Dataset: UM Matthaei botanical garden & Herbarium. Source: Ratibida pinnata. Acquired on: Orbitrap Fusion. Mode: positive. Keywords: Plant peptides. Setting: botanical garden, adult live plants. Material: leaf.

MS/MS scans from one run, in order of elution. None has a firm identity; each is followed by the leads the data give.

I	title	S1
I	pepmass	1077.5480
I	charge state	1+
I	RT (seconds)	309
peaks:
picco 85.0290: 9 = C4H5O2+
picco 91.0395: 5 = C3H7O3+
picco 97.0289: 13 = C5H5O2+
picco 115.0392: 14 = C5H7O3+
picco 127.0391: 8 = C6H7O3+
picco 145.0496: 12 = C6H9O4+
picco 163.0602: 16 = C6H11O5+
picco 179.1066: 11 = C11H15O2+
picco 295.1024: 10 = C11H19O9+
picco 363.2687: 7 = C26H35O+
picco 381.2787: 22 = C26H37O2+
picco 435.3260: 28 = C30H43O2+
picco 453.3364: 73 = C30H45O3+
picco 471.3471: 100 = C30H47O4+
picco 489.3574: 6 = C30H49O5+
picco 585.3786: 5
picco 603.3895: 9 = C35H55O8+
picco 747.4369: 5 = C34H67O17+
picco 765.4421: 10 = C41H65O13+
picco 837.4272: 9 = C43H65O16+
picco 909.4834: 5 = C47H73O17+ loss of C5H12O6
picco 927.4947: 6 = C47H75O18+ loss of C5H10O5
END
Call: C52H85O23+; most likely C52H84O23 as [M+H]+. No structure assigned.

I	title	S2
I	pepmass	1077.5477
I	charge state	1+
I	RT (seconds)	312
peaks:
picco 85.0290: 8 = C4H5O2+
picco 91.0395: 6 = C3H7O3+
picco 97.0289: 15 = C5H5O2+
picco 115.0393: 17 = C5H7O3+
picco 127.0391: 9 = C6H7O3+
picco 145.0497: 13 = C6H9O4+
picco 163.0602: 16 = C6H11O5+
picco 179.1066: 12 = C11H15O2+
picco 241.0709: 6 = C11H13O6+
picco 295.1024: 9 = C11H19O9+
picco 363.2682: 8 = C26H35O+
picco 381.2789: 23 = C26H37O2+
picco 435.3258: 29 = C30H43O2+
picco 453.3365: 78 = C30H45O3+
picco 471.3471: 100 = C30H47O4+
picco 489.3579: 7 = C30H49O5+
picco 585.3798: 5
picco 603.3887: 9 = C35H55O8+
picco 747.4308: 5 = C41H63O12+
picco 765.4405: 12 = C41H65O13+
picco 837.4245: 9 = C43H65O16+
picco 927.4968: 5 = C47H75O18+ loss of C5H10O5
END
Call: C52H85O23+; most likely C52H84O23 as [M+H]+. No structure assigned.

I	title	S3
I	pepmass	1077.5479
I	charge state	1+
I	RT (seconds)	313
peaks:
picco 85.0289: 8 = C4H5O2+
picco 97.0290: 12 = C5H5O2+
picco 115.0393: 16 = C5H7O3+
picco 127.0390: 8 = C6H7O3+
picco 145.0496: 13 = C6H9O4+
picco 163.0602: 15 = C6H11O5+
picco 179.1068: 11 = C11H15O2+
picco 241.0707: 5 = C11H13O6+
picco 259.0820: 4 = C11H15O7+
picco 295.1023: 11 = C11H19O9+
picco 363.2693: 6 = C26H35O+
picco 381.2791: 23 = C26H37O2+
picco 435.3257: 26 = C30H43O2+
picco 453.3366: 76 = C30H45O3+
picco 471.3472: 100 = C30H47O4+
picco 489.3573: 5 = C30H49O5+
picco 585.3792: 5
picco 603.3914: 8 = C35H55O8+
picco 747.4323: 6 = C41H63O12+
picco 765.4421: 14 = C41H65O13+
picco 837.4241: 7
picco 927.4882: 6
END
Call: C52H85O23+; most likely C52H84O23 as [M+H]+. No structure assigned.

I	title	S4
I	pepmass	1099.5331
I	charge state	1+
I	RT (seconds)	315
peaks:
picco 85.0291: 20 = C4H5O2+
picco 91.0395: 10 = C3H7O3+
picco 97.0289: 55 = C5H5O2+
picco 115.0393: 75 = C5H7O3+
picco 123.0807: 33 = C8H11O+
picco 125.0963: 55 = C8H13O+
picco 127.0392: 10 = C6H7O3+
picco 133.0492: 8 = C5H9O4+
picco 145.0497: 20 = C6H9O4+
picco 163.0605: 16 = C6H11O5+
picco 175.0602: 100 = C7H11O5+
picco 241.0705: 9 = C11H13O6+
picco 291.2112: 9 = C22H27+
picco 309.2214: 78 = C22H29O+
picco 327.2313: 68 = C22H31O2+
picco 415.2967: 11 = C28H40NaO+
picco 433.3099: 82 = C30H41O2+
picco 451.3198: 48
picco 745.4077: 8
picco 907.4611: 23
picco 1081.5093: 8
picco 1099.5295: 36 = C52H84NaO23+ (precursor)
END
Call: C52H84NaO23+; most likely C52H84O23 as [M+Na]+. No structure assigned. This ion alone may not settle the call.

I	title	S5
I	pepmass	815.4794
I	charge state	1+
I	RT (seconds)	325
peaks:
picco 85.0291: 3
picco 95.0859: 5 = C7H11+
picco 109.1015: 5 = C8H13+
picco 121.1014: 4
picco 147.1171: 4
picco 171.1167: 3
picco 173.1326: 5 = C13H17+
picco 185.1322: 4
picco 187.1484: 7 = C14H19+
picco 199.1476: 3
picco 201.1641: 3
picco 295.2422: 71 = C22H31+
picco 313.2526: 100 = C22H33O+
picco 323.2720: 4
picco 341.2855: 5 = C24H37O+
picco 351.2664: 4
picco 419.3308: 5 = C30H43O+
picco 437.3415: 16 = C30H45O2+
picco 455.3527: 12 = C30H47O3+
picco 475.3069: 7 = C28H43O6+
picco 617.4057: 5 = C36H57O8+ loss of C6H14O7
picco 747.6108: 4
END
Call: C42H71O15+; most likely C42H70O15 as [M+H]+. No structure assigned.

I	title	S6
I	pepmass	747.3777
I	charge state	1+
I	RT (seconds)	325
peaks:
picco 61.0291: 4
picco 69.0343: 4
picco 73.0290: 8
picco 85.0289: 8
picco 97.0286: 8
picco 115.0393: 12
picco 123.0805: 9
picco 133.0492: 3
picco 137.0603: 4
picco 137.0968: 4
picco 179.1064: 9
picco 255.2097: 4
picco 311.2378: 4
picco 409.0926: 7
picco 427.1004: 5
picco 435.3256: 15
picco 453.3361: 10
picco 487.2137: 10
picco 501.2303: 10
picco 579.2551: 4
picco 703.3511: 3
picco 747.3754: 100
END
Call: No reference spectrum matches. Formula: undetermined. By mass alone: 137.0968 C9H13O+, 137.0603 C8H9O2+, 123.0805 C8H11O+, 115.0393 C5H7O3+, 97.0286 C5H5O2+, 85.0289 C4H5O2+, 73.0290 C3H5O2+.

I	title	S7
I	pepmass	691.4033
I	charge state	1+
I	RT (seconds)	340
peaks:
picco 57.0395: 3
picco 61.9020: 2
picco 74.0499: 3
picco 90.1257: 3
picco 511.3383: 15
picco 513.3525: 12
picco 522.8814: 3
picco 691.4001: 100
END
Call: Tentative composition C36H60NaO11+.

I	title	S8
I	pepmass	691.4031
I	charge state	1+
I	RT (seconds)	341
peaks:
picco 105.9986: 2
picco 348.7289: 3
picco 353.9873: 3
picco 502.1341: 3
picco 511.3415: 17 = C30H48NaO5+ loss of C6H12O6
picco 513.3555: 17 = C30H50NaO5+ loss of C6H10O6
picco 691.4012: 100 = C36H60NaO11+ (precursor)
END
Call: Tentative composition C36H60NaO11+.

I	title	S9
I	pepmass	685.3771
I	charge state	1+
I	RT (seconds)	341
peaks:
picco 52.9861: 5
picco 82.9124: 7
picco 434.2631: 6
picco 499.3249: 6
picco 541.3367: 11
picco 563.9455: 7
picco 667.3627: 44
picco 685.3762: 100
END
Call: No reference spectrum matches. Candidate ion formulas, none certain: C41H51F2N4OS+ (77% of fragment height); C37H58NaO8S+ (67% of fragment height).

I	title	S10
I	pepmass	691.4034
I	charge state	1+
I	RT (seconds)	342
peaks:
picco 261.1470: 3 = C14H22NaO3+
picco 263.2964: 2
picco 282.0270: 3
picco 388.2925: 3
picco 511.3393: 15 = C30H48NaO5+ loss of C6H12O6
picco 513.3561: 18
picco 691.4031: 100 = C36H60NaO11+ (precursor)
END
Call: Tentative composition C36H60NaO11+.

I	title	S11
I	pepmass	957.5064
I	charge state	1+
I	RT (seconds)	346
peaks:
picco 73.0293: 5 = C3H5O2+
picco 85.0290: 64 = C4H5O2+
picco 97.0289: 32 = C5H5O2+
picco 115.0396: 23 = C5H7O3+
picco 127.0390: 36 = C6H7O3+
picco 157.0499: 29 = C7H9O4+
picco 175.0603: 100 = C7H11O5+
picco 179.1066: 8 = C11H15O2+
picco 255.2096: 6
picco 273.1581: 5
picco 320.7044: 5
picco 346.1192: 6
picco 381.2796: 9 = C26H37O2+
picco 409.1721: 5 = C17H29O11+
picco 435.3277: 16 = C30H43O2+
picco 453.3366: 27 = C30H45O3+
picco 471.3470: 29 = C30H47O4+
picco 675.3717: 17
picco 747.4342: 26 = C41H63O12+
picco 765.4444: 39 = C41H65O13+ loss of C7H12O6
picco 853.1716: 6
picco 907.4052: 7
END
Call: C48H77O19+; most likely C48H76O19 as [M+H]+. No structure assigned.

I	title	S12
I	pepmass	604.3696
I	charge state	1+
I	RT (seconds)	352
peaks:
picco 86.0606: 17 = C4H8NO+
picco 116.1070: 8 = C6H14NO+
picco 214.1805: 22 = C12H24NO2+
picco 326.2328: 30 = C18H32NO4+
picco 344.2433: 100 = C18H34NO5+
picco 376.2341: 4
picco 424.3058: 8 = C24H42NO5+ loss of C6H12O6
picco 442.3168: 24 = C24H44NO6+ loss of C6H10O5
picco 506.2962: 10 = C24H44NO10+ loss of C6H10O
picco 604.3683: 5 = C30H54NO11+ (precursor)
END
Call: Tentative composition C30H54NO11+. This ion alone may not settle the call.

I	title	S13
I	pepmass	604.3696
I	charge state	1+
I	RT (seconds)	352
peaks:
picco 86.0607: 13 = C4H8NO+
picco 116.1071: 8 = C6H14NO+
picco 214.1605: 3
picco 214.1801: 27 = C12H24NO2+
picco 229.1435: 3
picco 326.2326: 29 = C18H32NO4+
picco 344.2434: 100 = C18H34NO5+
picco 424.3049: 11 = C24H42NO5+ loss of C6H12O6
picco 442.3173: 22 = C24H44NO6+ loss of C6H10O5
picco 506.2964: 12 = C24H44NO10+ loss of C6H10O
picco 604.3704: 7 = C30H54NO11+ (precursor)
END
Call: Tentative composition C30H54NO11+. This ion alone may not settle the call.

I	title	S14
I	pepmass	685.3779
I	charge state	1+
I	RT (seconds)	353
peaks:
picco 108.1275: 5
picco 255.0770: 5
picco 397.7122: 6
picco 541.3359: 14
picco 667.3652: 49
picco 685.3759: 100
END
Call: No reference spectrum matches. Formula: undetermined.

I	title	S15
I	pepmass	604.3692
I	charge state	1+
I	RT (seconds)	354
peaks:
picco 86.0606: 16 = C4H8NO+
picco 99.0811: 4 = C6H11O+
picco 116.1075: 6 = C6H14NO+
picco 214.1803: 23 = C12H24NO2+
picco 326.2330: 32 = C18H32NO4+
picco 344.2431: 100 = C18H34NO5+
picco 424.3064: 5 = C24H42NO5+ loss of C6H12O6
picco 442.3163: 21 = C24H44NO6+ loss of C6H10O5
picco 506.2969: 13 = C24H44NO10+ loss of C6H10O
picco 514.3259: 5
picco 604.3776: 7
END
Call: Tentative composition C30H54NO11+. This ion alone may not settle the call.

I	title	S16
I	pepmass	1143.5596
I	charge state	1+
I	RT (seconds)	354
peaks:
picco 85.0290: 70 = C4H5O2+
picco 91.0395: 8 = C3H7O3+
picco 97.0289: 100 = C5H5O2+
picco 109.0652: 26 = C7H9O+
picco 115.0393: 38 = C5H7O3+
picco 127.0392: 42 = C6H7O3+
picco 133.0495: 7 = C5H9O4+
picco 139.0390: 9 = C7H7O3+
picco 145.0496: 17 = C6H9O4+
picco 157.0496: 92 = C7H9O4+
picco 163.0603: 19 = C6H11O5+
picco 179.1067: 38 = C11H15O2+
picco 197.1170: 8 = C11H17O3+
picco 217.0708: 90 = C9H13O6+
picco 255.2105: 20 = C19H27+
picco 273.2213: 17 = C19H29O+
picco 363.2680: 20 = C26H35O+
picco 381.2785: 39 = C26H37O2+
picco 435.3272: 21 = C30H43O2+
picco 453.3366: 31 = C30H45O3+
picco 471.3466: 11
picco 837.4250: 16
END
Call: The ion is C54H88NaO24+. A better scan would help confirm this.

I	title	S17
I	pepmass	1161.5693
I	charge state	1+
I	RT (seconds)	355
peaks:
picco 85.0290: 28 = C4H5O2+
picco 97.0289: 100 = C5H5O2+
picco 115.0392: 18 = C5H7O3+
picco 123.0806: 6 = C8H11O+
picco 127.0393: 14 = C6H7O3+
picco 139.0390: 57 = C7H7O3+
picco 145.0498: 6 = C6H9O4+
picco 157.0495: 52 = C7H9O4+
picco 163.0608: 8 = C6H11O5+
picco 179.1069: 14 = C11H15O2+
picco 199.0599: 18 = C9H11O5+
picco 217.0708: 59 = C9H13O6+
picco 273.2216: 6 = C19H29O+
picco 381.2788: 28 = C26H37O2+
picco 417.3136: 5
picco 435.3264: 20 = C30H43O2+
picco 453.3366: 64 = C30H45O3+
picco 471.3471: 94 = C30H47O4+
picco 600.7648: 7
picco 603.3878: 5
picco 765.4421: 7 = C41H65O13+
picco 927.4935: 5 = C47H75O18+
END
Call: C56H89O25+; most likely C56H88O25 as [M+H]+. No structure assigned. Likely class: Prenol lipids.

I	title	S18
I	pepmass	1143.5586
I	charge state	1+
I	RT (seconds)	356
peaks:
picco 85.0290: 57 = C4H5O2+
picco 97.0289: 100 = C5H5O2+
picco 109.0651: 28 = C7H9O+
picco 115.0393: 37 = C5H7O3+
picco 127.0391: 35 = C6H7O3+
picco 139.0390: 34 = C7H7O3+
picco 145.0495: 13 = C6H9O4+
picco 157.0496: 82 = C7H9O4+
picco 163.0602: 17 = C6H11O5+
picco 179.1067: 35 = C11H15O2+
picco 197.1173: 9 = C11H17O3+
picco 199.0602: 10 = C9H11O5+
picco 217.0707: 84 = C9H13O6+
picco 255.2107: 19 = C19H27+
picco 273.2215: 17 = C19H29O+
picco 363.2682: 22 = C26H35O+
picco 381.2788: 34 = C26H37O2+
picco 435.3258: 19 = C30H43O2+
picco 453.3363: 31 = C30H45O3+
picco 471.3470: 11 = C30H47O4+
picco 837.4273: 19
picco 1143.5552: 23 = C54H88NaO24+ (precursor)
END
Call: The ion is C54H88NaO24+. A better scan would help confirm this.

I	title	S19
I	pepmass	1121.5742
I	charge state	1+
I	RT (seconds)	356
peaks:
picco 85.0290: 11 = C4H5O2+
picco 91.0394: 6 = C3H7O3+
picco 97.0289: 22 = C5H5O2+
picco 115.0393: 25 = C5H7O3+
picco 127.0391: 10 = C6H7O3+
picco 141.0909: 6 = C8H13O2+
picco 145.0496: 13 = C6H9O4+
picco 163.0601: 19 = C6H11O5+
picco 173.1325: 5 = C13H17+
picco 175.0603: 11 = C7H11O5+
picco 185.1325: 5 = C14H17+
picco 187.1482: 8 = C14H19+
picco 241.0709: 7 = C11H13O6+
picco 295.1029: 8 = C11H19O9+
picco 295.2421: 79 = C22H31+
picco 313.2525: 100 = C22H33O+
picco 323.2736: 8 = C24H35+
picco 351.2684: 8 = C25H35O+
picco 419.3304: 9 = C30H43O+
picco 437.3416: 41 = C30H45O2+
picco 455.3522: 48 = C30H47O3+
picco 473.3629: 14 = C30H49O4+
END
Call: Tentative composition C54H89O24+.

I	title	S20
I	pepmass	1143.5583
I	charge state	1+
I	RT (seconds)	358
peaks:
picco 85.0290: 9 = C4H5O2+
picco 97.0289: 100 = C5H5O2+
picco 109.0652: 14 = C7H9O+
picco 115.0393: 10 = C5H7O3+
picco 127.0393: 7 = C6H7O3+
picco 139.0390: 91 = C7H7O3+
picco 145.0497: 8 = C6H9O4+
picco 157.0496: 33 = C7H9O4+
picco 159.1168: 5 = C12H15+
picco 163.0605: 7 = C6H11O5+
picco 179.1067: 17 = C11H15O2+
picco 199.0601: 35 = C9H11O5+
picco 217.0707: 45 = C9H13O6+
picco 241.0710: 4
picco 255.2104: 13 = C19H27+
picco 273.2206: 9 = C19H29O+
picco 363.2679: 14 = C26H35O+
picco 381.2783: 21 = C26H37O2+
picco 435.3254: 13
picco 453.3364: 15 = C30H45O3+
picco 471.3466: 7
picco 837.4249: 17
END
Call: The ion is C54H88NaO24+. A better scan would help confirm this.

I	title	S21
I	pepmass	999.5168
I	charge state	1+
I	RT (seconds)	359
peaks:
picco 97.0289: 100 = C5H5O2+
picco 104.8510: 5
picco 120.8468: 6
picco 139.0391: 94 = C7H7O3+
picco 157.0497: 32 = C7H9O4+
picco 178.1763: 5
picco 179.1078: 6 = C11H15O2+
picco 199.0605: 17 = C9H11O5+
picco 217.0710: 23 = C9H13O6+
picco 435.3289: 8
picco 453.3353: 11 = C30H45O3+
picco 471.3495: 13
picco 706.2574: 6
picco 747.4171: 8 = C37H63O15+
picco 747.6166: 8
picco 793.3254: 6
picco 849.3956: 7
END
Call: C50H79O20+; most likely C50H78O20 as [M+H]+. No structure assigned.

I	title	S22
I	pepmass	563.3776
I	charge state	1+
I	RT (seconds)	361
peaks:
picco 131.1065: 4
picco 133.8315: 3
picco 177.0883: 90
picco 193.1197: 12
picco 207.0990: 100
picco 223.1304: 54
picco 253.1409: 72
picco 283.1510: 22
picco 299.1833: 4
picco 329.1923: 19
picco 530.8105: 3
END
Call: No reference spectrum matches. Candidate ion formulas, none certain: C27H56NaO10+ (81% of fragment height).
